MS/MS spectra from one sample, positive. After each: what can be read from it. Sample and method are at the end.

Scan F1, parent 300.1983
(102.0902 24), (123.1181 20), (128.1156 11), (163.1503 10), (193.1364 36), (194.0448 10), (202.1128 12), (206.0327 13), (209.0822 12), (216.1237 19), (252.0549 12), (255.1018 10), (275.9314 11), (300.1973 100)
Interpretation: No formula scored well. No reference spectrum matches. RT 174 s.

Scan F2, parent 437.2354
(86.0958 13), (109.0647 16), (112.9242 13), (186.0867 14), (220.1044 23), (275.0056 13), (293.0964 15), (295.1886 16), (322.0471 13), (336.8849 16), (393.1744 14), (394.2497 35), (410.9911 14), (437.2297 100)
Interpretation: By mass alone: 109.0647 C7H9O+, 86.0958 C5H12N+. No formula scored well. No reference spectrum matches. RT 176 s.

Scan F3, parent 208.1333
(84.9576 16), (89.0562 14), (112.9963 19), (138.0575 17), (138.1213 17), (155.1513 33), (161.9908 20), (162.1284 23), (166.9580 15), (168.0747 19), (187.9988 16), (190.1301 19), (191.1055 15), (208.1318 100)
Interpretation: Best ion formula, uncertain: C12H18NO2+. Much of the strong signal is not assigned to this ion. RT 176 s.

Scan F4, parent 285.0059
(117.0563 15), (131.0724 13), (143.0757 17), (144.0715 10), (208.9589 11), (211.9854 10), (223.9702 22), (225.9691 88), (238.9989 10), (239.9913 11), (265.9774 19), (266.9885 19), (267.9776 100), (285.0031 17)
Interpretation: Neutral losses: CH2O2 to 238.9989. No formula scored well. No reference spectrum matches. RT 176 s.

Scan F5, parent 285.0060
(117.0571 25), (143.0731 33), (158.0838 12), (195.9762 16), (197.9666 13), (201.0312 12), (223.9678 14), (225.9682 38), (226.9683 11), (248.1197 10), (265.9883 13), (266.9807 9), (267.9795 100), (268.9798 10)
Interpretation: Neutral losses: NH3 to 267.9795. No formula scored well. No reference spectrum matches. RT 177 s.

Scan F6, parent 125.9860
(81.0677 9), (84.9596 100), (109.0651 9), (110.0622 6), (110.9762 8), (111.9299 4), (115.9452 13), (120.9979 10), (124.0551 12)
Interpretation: Reads as inorganic or metal-containing ion. This scan alone may not settle the call. RT 177 s.

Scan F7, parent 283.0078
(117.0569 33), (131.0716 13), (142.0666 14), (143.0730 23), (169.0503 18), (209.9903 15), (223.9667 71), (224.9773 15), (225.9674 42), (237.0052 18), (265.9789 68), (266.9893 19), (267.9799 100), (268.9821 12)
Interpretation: Best ion formula, uncertain: C11H12BrN2O2+. This scan alone may not settle the call. RT 177 s.

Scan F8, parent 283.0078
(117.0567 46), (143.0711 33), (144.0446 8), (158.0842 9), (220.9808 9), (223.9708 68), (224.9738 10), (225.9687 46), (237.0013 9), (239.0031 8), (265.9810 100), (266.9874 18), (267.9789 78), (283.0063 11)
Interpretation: [M+H]+ of C11H11BrN2O2; a weak lead is 5-Bromo-tryptophan, NC(Cc1c[nH]c2ccc(Br)cc12)C(=O)O or something close to it. Likely class: Indoles and derivatives. RT 180 s.
Annotated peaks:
- 283.0063 C11H12BrN2O2+ (precursor)
- 266.9874 C11H10BrNO2+•
- 265.9810 C11H9BrNO2+ (loss of NH3)
- 237.0013 C10H10BrN2+ (loss of CH2O2)
- 223.9708 C9H7BrNO+ (loss of C2H5NO)
- 144.0446 C9H6NO+
- 117.0567 C8H7N+•
Possible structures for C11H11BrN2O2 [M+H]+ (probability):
- 2-amino-3-(6-bromo-1H-indol-3-yl)propanoic acid, NC(Cc1c[nH]c2cc(Br)ccc12)C(=O)O: 28%
- 5-Bromo-tryptophan, NC(Cc1c[nH]c2ccc(Br)cc12)C(=O)O: 23%
- none of these: 49%

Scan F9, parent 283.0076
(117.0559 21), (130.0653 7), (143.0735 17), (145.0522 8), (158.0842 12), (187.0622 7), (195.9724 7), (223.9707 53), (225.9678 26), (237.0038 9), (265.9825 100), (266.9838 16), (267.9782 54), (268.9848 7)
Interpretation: Best ion formula, uncertain: C11H12BrN2O2+. This scan alone may not settle the call. RT 181 s.

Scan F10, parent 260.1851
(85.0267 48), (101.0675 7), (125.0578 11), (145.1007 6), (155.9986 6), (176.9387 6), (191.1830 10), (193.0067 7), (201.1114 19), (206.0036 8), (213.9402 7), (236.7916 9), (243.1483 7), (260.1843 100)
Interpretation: Best ion formula, uncertain: C13H26NO4+. RT 182 s.

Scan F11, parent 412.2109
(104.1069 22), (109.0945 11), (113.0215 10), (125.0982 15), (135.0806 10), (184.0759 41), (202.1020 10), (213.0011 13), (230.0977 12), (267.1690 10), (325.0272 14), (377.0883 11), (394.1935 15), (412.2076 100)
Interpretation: Best ion formula, uncertain: C17H35NO8P+. This scan alone may not settle the call. RT 182 s.

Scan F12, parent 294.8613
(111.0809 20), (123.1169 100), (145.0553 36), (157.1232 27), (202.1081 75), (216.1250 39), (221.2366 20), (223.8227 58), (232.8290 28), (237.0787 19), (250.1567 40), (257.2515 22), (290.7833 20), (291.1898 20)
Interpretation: No formula scored well. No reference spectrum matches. RT 182 s.

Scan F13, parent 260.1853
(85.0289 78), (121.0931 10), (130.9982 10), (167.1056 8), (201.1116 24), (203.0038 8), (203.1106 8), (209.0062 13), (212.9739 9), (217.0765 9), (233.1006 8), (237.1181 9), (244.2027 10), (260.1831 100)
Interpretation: Neutral losses: C3H9N to 201.1116. No formula scored well. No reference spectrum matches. RT 184 s.

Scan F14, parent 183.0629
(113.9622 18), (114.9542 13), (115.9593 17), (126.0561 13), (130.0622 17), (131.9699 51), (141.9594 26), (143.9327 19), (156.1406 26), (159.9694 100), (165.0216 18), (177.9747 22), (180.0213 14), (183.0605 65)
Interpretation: Reads as inorganic or metal-containing ion. This scan alone may not settle the call. RT 186 s.

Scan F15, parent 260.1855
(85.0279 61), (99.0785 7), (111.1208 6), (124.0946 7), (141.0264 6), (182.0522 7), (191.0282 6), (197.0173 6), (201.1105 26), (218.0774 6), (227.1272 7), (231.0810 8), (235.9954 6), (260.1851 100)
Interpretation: The ion is C13H26NO4+. RT 189 s.

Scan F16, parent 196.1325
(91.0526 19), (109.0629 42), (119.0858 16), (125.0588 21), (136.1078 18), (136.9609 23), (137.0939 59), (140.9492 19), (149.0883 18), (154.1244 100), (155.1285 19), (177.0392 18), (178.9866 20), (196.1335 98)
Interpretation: The ion is C11H18NO2+. This scan alone may not settle the call. Much of the strong signal is not assigned to this ion. RT 189 s.

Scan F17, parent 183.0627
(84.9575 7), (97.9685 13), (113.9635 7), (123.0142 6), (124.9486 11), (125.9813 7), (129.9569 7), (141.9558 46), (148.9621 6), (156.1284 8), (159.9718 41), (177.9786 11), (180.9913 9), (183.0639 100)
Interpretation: Reads as inorganic or metal-containing ion. This scan alone may not settle the call. RT 191 s.

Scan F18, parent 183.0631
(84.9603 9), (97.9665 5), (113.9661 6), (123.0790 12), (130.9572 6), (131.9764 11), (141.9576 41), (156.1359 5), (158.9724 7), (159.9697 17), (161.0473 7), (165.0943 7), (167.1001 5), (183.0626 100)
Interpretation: Reads as inorganic or metal-containing ion. This scan alone may not settle the call. RT 193 s.

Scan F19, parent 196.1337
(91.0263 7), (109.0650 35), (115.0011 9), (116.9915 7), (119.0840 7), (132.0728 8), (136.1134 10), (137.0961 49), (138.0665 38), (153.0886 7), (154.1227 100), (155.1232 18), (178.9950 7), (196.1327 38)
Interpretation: Best ion formula, uncertain: C11H18NO2+. RT 193 s.
Annotated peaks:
- 196.1327 C11H18NO2+ (precursor)
- 154.1227 C9H16NO+ (loss of C2H2O)
- 138.0665 C8H10O2+•
- 137.0961 C9H13O+ (loss of C2H5NO)
- 109.0650 C7H9O+ (loss of C4H9NO)

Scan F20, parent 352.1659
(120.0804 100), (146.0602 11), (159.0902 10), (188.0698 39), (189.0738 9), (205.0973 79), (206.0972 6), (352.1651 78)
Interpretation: [M+H]+ of C20H21N3O3; a weak lead is H-phe-trp-oh, NC(Cc1ccccc1)C(=O)NC(Cc1c[nH]c2ccccc12)C(=O)O or something close to it. Likely class: Carboxylic acids and derivatives. RT 195 s.
Annotated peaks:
- 352.1651 C20H22N3O3+ (precursor)
- 205.0973 C11H13N2O2+
- 188.0698 C11H10NO2+
- 146.0602 C9H8NO+
- 120.0804 C8H10N+
Possible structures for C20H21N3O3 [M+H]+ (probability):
- H-phe-trp-oh, NC(Cc1ccccc1)C(=O)NC(Cc1c[nH]c2ccccc12)C(=O)O: 65%
- none of these: 35%

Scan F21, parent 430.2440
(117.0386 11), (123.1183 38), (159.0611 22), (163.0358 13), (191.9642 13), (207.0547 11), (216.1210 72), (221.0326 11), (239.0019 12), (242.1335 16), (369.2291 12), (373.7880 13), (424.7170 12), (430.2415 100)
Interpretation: Best ion formula, uncertain: C21H36NO8+. This scan alone may not settle the call. RT 195 s.

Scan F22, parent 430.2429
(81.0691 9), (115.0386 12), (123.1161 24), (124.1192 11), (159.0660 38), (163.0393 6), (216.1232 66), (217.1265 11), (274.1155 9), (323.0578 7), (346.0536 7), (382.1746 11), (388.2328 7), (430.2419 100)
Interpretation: Best ion formula, uncertain: C21H36NO8+. RT 196 s.
Annotated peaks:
- 430.2419 C21H36NO8+ (precursor)
- 388.2328 C19H34NO7+ (loss of C2H2O)
- 216.1232 C10H18NO4+
- 163.0393 C9H7O3+
- 123.1161 C9H15+
- 115.0386 C5H7O3+
- 81.0691 C6H9+

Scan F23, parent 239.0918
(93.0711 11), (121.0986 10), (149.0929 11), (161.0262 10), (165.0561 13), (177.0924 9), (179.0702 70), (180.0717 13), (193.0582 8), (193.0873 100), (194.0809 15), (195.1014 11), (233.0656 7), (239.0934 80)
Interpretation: Neutral losses: CO2 to 195.1014, C2H4O2 to 179.0702. No formula scored well. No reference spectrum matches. RT 197 s.

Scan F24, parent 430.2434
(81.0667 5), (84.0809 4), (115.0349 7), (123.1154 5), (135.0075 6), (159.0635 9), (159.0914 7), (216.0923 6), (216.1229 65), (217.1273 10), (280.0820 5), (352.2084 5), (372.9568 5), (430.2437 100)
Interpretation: Best ion formula, uncertain: C21H36NO8+. This scan alone may not settle the call. RT 197 s.
Annotated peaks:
- 430.2437 C21H36NO8+ (precursor)
- 216.1229 C10H18NO4+
- 84.0809 C5H10N+

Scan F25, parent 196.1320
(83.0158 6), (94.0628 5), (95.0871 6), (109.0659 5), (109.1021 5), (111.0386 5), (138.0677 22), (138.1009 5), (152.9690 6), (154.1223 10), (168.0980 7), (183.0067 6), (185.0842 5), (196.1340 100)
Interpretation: Neutral losses: C2H2O to 154.1223. By mass alone: 154.1223 C9H16NO+. No formula scored well. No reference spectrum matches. RT 198 s.

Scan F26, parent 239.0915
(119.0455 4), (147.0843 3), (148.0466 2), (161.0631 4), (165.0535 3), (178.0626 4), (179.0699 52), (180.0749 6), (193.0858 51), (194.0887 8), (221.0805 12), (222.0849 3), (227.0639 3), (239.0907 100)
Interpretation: C12H15O5+; most likely C12H14O5 as [M+H]+. No structure assigned. This scan alone may not settle the call. RT 198 s.
Annotated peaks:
- 239.0907 C12H15O5+ (precursor)
- 221.0805 C12H13O4+ (loss of H2O)
- 193.0858 C11H13O3+ (loss of CH2O2)
- 179.0699 C10H11O3+ (loss of C2H4O2)
- 165.0535 C9H9O3+ (loss of C3H6O2)
Possible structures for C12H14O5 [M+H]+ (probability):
- 3-carboxy-4-methyl-5-propylene-2-furanpropanoic acid, CC=Cc1oc(CCC(=O)O)c(C(=O)O)c1C: 32%
- 3,4-dimethyl-5-carboxyethyl-2-furanacrylic acid, Cc1c(C=CC(=O)O)oc(CCC(=O)O)c1C: 13%
- CC1=CC(=O)C(CC(=O)O)(CC(=O)O)C(C)=C1: 3%
- CC1=CC=C(C)C(CC(=O)O)(CC(=O)O)C1=O: 3%
- none of these: 49%

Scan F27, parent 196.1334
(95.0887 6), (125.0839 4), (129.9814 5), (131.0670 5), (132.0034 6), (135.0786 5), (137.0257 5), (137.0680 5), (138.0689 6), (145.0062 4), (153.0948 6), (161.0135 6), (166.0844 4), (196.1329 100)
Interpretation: Best ion formula, uncertain: C11H18NO2+. This scan alone may not settle the call. RT 200 s.

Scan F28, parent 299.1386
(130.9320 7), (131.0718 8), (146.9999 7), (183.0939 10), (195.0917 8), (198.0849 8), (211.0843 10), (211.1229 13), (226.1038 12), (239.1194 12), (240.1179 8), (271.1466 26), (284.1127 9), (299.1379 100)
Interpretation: Best ion formula, uncertain: C17H19N2O3+. RT 203 s.

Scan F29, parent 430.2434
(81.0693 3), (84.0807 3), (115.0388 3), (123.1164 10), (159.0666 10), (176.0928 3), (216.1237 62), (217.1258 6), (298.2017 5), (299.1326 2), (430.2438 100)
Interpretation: Best ion formula, uncertain: C21H36NO8+. This scan alone may not settle the call. RT 205 s.

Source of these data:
Source: Homo sapiens
Instrument: maXis 4G
Preparation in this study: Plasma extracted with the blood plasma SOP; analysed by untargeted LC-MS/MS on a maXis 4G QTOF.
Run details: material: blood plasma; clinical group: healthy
Study: Nobel twin study blood plasma
Tags: blood, serum, twins, NAFLD, Cirrhosis
Accession: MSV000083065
